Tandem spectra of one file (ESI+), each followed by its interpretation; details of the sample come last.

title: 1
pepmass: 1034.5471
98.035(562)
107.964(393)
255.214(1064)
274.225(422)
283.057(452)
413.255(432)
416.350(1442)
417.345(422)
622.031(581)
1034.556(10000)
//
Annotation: The ion is C50H84NO21+. This scan alone may not settle the call. It comes off at 3.2 min.

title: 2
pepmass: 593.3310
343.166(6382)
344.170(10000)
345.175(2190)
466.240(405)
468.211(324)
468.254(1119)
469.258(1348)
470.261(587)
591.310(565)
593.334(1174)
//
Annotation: Likely formula C33H44N4O6 ([M+H]+, ion C33H45N4O6+). It comes off at 3.3 min.

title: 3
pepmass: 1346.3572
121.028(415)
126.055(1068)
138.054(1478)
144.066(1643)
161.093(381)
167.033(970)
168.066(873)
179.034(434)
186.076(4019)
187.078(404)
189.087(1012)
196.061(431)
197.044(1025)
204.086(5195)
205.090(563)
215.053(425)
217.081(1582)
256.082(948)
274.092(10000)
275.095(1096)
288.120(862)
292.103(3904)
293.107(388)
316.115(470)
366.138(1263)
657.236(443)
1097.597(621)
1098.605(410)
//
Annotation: Low-mass fragments fit 144.066 C6H10NO3+, 126.055 C6H8NO2+. It comes off at 3.9 min.

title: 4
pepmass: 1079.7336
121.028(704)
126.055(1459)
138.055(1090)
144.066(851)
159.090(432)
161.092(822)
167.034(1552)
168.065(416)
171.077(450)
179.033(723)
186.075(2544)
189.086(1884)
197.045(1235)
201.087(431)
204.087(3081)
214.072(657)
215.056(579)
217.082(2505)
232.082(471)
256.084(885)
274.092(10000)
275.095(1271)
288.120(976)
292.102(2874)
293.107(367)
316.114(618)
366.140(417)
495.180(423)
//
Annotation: Low-mass fragments fit 161.092 C6H13N2O3+, 144.066 C6H10NO3+, 138.055 C7H8NO2+, 126.055 C6H8NO2+. It comes off at 3.9 min.

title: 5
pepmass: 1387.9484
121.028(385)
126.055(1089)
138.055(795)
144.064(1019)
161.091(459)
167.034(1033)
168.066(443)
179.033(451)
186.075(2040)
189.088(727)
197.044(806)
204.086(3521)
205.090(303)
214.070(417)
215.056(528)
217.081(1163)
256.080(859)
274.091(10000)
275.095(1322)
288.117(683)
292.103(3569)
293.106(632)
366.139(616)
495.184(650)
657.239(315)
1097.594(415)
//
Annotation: Low-mass fragments fit 138.055 C7H8NO2+, 126.055 C6H8NO2+. It comes off at 3.9 min.

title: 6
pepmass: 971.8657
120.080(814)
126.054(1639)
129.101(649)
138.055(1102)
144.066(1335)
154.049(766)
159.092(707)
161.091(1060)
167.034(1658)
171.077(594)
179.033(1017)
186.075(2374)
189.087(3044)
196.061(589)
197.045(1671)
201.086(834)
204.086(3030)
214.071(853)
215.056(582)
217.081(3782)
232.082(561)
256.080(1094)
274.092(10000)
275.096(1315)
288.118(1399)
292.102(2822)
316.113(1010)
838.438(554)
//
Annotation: Low-mass fragments fit 171.077 C7H11N2O3+, 159.092 C10H11N2+, 144.066 C6H10NO3+, 138.055 C7H8NO2+, 120.080 C8H10N+. It comes off at 4.0 min.

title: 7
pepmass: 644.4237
110.071(439) "C5H8N3+"
156.076(2651) "C6H10N3O2+"
157.075(276)
197.142(173)
208.146(618) "C13H20O2+•"
254.114(231)
254.150(1976) "C12H20N3O3+"
255.155(380)
319.235(201)
337.252(308) "C24H33O+"
340.217(191)
466.335(286) "C33H42N2+•"
492.319(1086) "C27H44N2O6+•"
493.328(501)
510.332(593) "C30H44N3O4+"
512.332(191) "C26H46N3O7+"
528.347(241) "C35H46NO3+"
540.024(249)
546.355(451)
547.349(421) "C31H49NO7+•"
602.027(819)
603.024(221)
608.410(646)
622.038(171)
626.418(1587)
627.416(833)
628.433(199)
644.428(10000) "precursor"
//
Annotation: Best ion formula, uncertain: C36H58N3O7+. This scan alone may not settle the call. It comes off at 4.0 min.

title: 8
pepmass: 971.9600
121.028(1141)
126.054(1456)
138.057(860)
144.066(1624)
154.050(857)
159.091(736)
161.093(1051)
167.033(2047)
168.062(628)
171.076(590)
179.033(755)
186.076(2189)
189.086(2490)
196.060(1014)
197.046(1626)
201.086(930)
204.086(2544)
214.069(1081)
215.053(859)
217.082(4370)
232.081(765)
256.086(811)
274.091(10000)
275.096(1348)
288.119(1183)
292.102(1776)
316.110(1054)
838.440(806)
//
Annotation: Low-mass fragments fit 171.076 C7H11N2O3+, 159.091 C10H11N2+, 154.050 C7H8NO3+. It comes off at 4.0 min.

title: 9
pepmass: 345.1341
165.070(2452) "C13H9+"
166.077(6152) "C13H10+•"
167.081(638)
193.075(408) "C13H9N2+"
201.046(10000) "C13H10Cl+ (piece *C(c1ccccc1)c1ccc(Cl)cc1)"
202.049(1268)
203.043(2717)
//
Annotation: Likely De(carboxymethoxy) cetirizine acetic acid, O=C(O)CN1CCN(C(c2ccccc2)c2ccc(Cl)cc2)CC1 (C19H21ClN2O2, [M+H]+). Class: Benzene and substituted derivatives. It comes off at 4.0 min.
Possible structures for C19H21ClN2O2 [M+H]+ (probability): De(carboxymethoxy) cetirizine acetic acid, O=C(O)CN1CCN(C(c2ccccc2)c2ccc(Cl)cc2)CC1, p=0.78 | something else, p=0.22

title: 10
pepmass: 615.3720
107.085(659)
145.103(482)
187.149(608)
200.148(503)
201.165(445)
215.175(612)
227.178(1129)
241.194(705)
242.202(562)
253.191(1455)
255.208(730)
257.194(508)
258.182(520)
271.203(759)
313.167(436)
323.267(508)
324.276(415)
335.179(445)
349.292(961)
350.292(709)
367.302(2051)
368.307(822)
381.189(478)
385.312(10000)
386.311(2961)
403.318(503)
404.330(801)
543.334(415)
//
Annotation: Best ion formula, uncertain: C32H55O11+. The call may need more than this one scan. It comes off at 4.4 min.

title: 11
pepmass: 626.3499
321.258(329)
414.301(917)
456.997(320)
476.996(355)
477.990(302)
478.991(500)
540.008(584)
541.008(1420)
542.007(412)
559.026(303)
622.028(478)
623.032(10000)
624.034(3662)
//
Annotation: The ion is C32H52NO11+. Much of the strong signal is not assigned to this ion. It comes off at 4.5 min.

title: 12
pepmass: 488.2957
123.042(358) "C5H8NaO2+"
151.073(367) "C7H12NaO2+"
164.107(519) "C10H14NO+"
198.053(362) "C10H9NNaO2+"
229.086(1026) "C14H13O3+"
314.181(838)
413.267(716)
470.288(960) "C26H41NNaO5+"
471.297(384)
488.300(10000) "precursor"
//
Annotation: [M+Na]+ of C26H43NO6; a weak lead is glycocholic acid, CC(CCC(=O)NCC(=O)O)C1CCC2C3C(O)CC4CC(O)CCC4(C)C3CC(O)C12C or something close to it. Class: Steroids and steroid derivatives. It comes off at 4.5 min.
Possible structures for C26H43NO6 [M+Na]+ (probability): CC(CCC(=O)NCC(=O)O)C1CCC2C3CC(O)C4CC(O)CCC4(C)C3CC(O)C12C, p=0.11 | CC(CCC(=O)NCC(=O)O)C1CCC2C3(O)CCC4CC(O)CCC4(C)C3CC(O)C12C, p=0.04 | glycohyocholic acid, CC(CCC(=O)NCC(=O)O)C1CCC2C3C(O)C(O)C4CC(O)CCC4(C)C3CCC12C, p=0.04 | CC(CCC(=O)O)C1CCC2C3C(O)CC4CC(OC(=O)CN)CCC4(C)C3CC(O)C12C, p=0.03 | glycocholic acid, CC(CCC(=O)NCC(=O)O)C1CCC2C3C(O)CC4CC(O)CCC4(C)C3CC(O)C12C, p=0.03 | something else, p=0.75

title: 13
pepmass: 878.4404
84.077(3137)
110.071(4644) "C5H8N3+"
120.081(7852) "C8H10N+"
121.086(1096)
129.102(10000) "C6H13N2O+"
130.065(1675) "C9H8N+"
136.076(4211) "C8H10NO+"
147.076(2708) "C5H11N2O3+"
159.090(7358)
160.094(1548)
169.136(1951)
185.132(1173) "C14H17+"
186.122(1300)
195.109(1223) "C5H15N4O4+"
197.069(1082)
201.126(2014) "C12H15N3+•"
216.097(1287) "C8H14N3O4+"
217.082(5303)
230.080(1265) "C13H12NO3+"
230.147(1505)
231.114(1293)
233.121(1852)
240.134(1082) "C11H18N3O3+"
241.134(1335) "C15H17N2O+"
243.132(1520) "C9H17N5O3+•"
249.124(1788) "C13H17N2O3+"
323.170(1300)
622.037(1272)
//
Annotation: Best ion formula, uncertain: C48H60N7O9+. It comes off at 4.7 min.

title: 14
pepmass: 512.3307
104.107(1968) "C5H14NO+"
125.000(396)
184.073(10000) "C5H15NO4P+"
185.077(734)
258.107(492)
512.336(1017) "precursor"
//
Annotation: A weak lead: LPC 16:0;O, C24H50NO8P, [M+H]+. It comes off at 4.8 min.

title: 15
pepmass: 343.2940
85.028(1536) "C4H5O2+"
144.103(404) "C7H14NO2+"
183.176(601)
240.232(10000) "C15H30NO+"
241.234(2002)
283.195(393)
//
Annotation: The ion is C19H39N2O3+. Class: Carboxylic acids and derivatives. This scan alone may not settle the call. It comes off at 4.9 min.

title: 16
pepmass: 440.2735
104.105(898)
109.101(471) "C8H13+"
125.000(569) "C2H6O4P+"
184.074(10000) "C5H15NO4P+"
185.085(558)
250.946(471)
257.217(1342)
321.217(449) "C16H34O4P+"
337.208(608)
339.219(1379)
//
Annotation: Likely the lipid LPC 12:0 (C20H42NO7P, [M+H]+). It comes off at 5.1 min.

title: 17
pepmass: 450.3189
107.086(1306) "C8H11+"
121.101(1895) "C9H13+"
133.101(1615) "C10H13+"
135.116(1805) "C10H15+"
147.116(2164) "C11H15+"
149.132(2651) "C11H17+"
158.081(3884) "C7H12NO3+"
159.117(2111) "C12H15+"
161.132(2957) "C12H17+"
173.134(1295)
175.148(3313) "C13H19+"
177.128(2566) "C12H17O+"
185.133(1893)
187.147(1361)
189.164(2212) "C14H21+"
201.164(9043) "C15H21+"
211.147(1620) "C16H19+"
213.163(2142) "C16H21+"
215.179(4600) "C16H23+"
229.194(1730) "C17H25+"
239.178(1238) "C18H23+"
254.202(1781) "C19H26+•"
321.257(6455) "C24H33+"
322.260(1500)
339.267(8862) "C24H35O+"
340.272(1947)
414.301(10000) "C26H40NO3+"
415.305(2942)
//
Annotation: Tentatively Glycoursodeoxycholic acid, CC(CCC(=O)NCC(=O)O)C1CCC2C3C(O)CC4CC(O)CCC4(C)C3CCC12C (C26H43NO5, [M+H]+). It comes off at 5.4 min.
Possible structures for C26H43NO5 [M+H]+ (probability): Glycoursodeoxycholic acid, CC(CCC(=O)NCC(=O)O)C1CCC2C3C(O)CC4CC(O)CCC4(C)C3CCC12C, p=0.68 | glycodeoxycholic acid, CC(CCC(=O)NCC(=O)O)C1CCC2C3CCC4CC(O)CCC4(C)C3CC(O)C12C, p=0.03 | something else, p=0.29

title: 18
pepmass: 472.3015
93.072(247)
123.044(321) "C7H7O2+"
135.116(272) "C10H15+"
136.973(222)
196.925(211)
339.267(228) "C24H35O+"
396.297(384)
397.271(228) "C24H38NaO3+"
413.229(214) "C23H34NaO5+"
414.299(387)
438.247(211)
452.259(211)
453.253(258)
454.293(1464) "C26H41NNaO4+"
455.300(436) "C26H42NNaO4+•"
456.291(351)
472.304(10000) "precursor"
//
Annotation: [M+Na]+ of C26H43NO5; a weak lead is Glycohyodeoxycholic acid, CC(CCC(=O)NCC(=O)O)C1CCC2C3CC(O)C4CC(O)CCC4(C)C3CCC12C or something close to it. It comes off at 5.4 min.
Possible structures for C26H43NO5 [M+Na]+ (probability): glycodeoxycholic acid, CC(CCC(=O)NCC(=O)O)C1CCC2C3CCC4CC(O)CCC4(C)C3CC(O)C12C, p=0.17 | Glycohyodeoxycholic acid, CC(CCC(=O)NCC(=O)O)C1CCC2C3CC(O)C4CC(O)CCC4(C)C3CCC12C, p=0.12 | something else, p=0.71

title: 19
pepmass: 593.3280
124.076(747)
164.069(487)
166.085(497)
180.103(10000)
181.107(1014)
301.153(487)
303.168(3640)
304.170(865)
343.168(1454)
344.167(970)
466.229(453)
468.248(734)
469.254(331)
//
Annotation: The ion is C33H45N4O6+. It comes off at 5.5 min.

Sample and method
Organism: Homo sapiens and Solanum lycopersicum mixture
Mass spectrometer: maXis
Extract: 70/30 methanol/water, SPE Oasis HLB
Material: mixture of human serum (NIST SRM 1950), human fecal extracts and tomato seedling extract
Serum percent: 100
Title: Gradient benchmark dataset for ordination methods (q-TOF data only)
